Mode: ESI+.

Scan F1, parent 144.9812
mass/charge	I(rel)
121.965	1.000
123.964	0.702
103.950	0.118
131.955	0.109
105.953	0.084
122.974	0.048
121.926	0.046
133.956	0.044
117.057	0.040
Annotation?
Likely inorganic or metal-containing ion. RT = 12.2 min

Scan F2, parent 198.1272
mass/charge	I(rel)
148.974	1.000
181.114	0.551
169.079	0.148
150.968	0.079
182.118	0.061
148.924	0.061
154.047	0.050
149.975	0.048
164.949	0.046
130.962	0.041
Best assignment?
Ion formula probably C14H16N+. Another ion of the same compound would help confirm this. Much of the strong signal is not assigned to this ion. RT = 12.2 min

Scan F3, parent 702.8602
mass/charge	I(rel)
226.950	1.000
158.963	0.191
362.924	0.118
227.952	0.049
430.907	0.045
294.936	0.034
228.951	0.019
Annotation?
Reads as salt cluster ion (C7H14O21P2Na9+). RT = 12.2 min

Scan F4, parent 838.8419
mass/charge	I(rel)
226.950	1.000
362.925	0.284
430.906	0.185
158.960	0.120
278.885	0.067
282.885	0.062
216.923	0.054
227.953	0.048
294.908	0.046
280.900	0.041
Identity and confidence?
Reads as salt cluster ion (C12H8O20F6Na11+). RT = 12.3 min

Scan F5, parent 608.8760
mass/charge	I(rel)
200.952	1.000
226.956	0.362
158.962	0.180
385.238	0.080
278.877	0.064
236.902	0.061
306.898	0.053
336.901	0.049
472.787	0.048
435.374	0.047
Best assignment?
Likely inorganic or metal-containing ion. RT = 12.3 min

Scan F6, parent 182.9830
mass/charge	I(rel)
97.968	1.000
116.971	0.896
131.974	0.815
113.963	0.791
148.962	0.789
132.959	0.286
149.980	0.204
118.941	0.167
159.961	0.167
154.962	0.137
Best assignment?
Likely inorganic or metal-containing ion. RT = 12.5 min

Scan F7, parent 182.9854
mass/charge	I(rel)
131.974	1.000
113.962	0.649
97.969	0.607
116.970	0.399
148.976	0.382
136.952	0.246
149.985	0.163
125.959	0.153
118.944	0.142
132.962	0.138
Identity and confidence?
Likely inorganic or metal-containing ion. RT = 12.5 min

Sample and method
Source given for the study: animalia
Acquired on: maXis
Preparation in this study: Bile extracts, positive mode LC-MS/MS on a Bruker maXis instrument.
Method: positive mode LC-MS/MS, maXis
Material: bile
Title: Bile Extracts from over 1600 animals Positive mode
Keywords: Bile Acids, Animals, Bile Salts
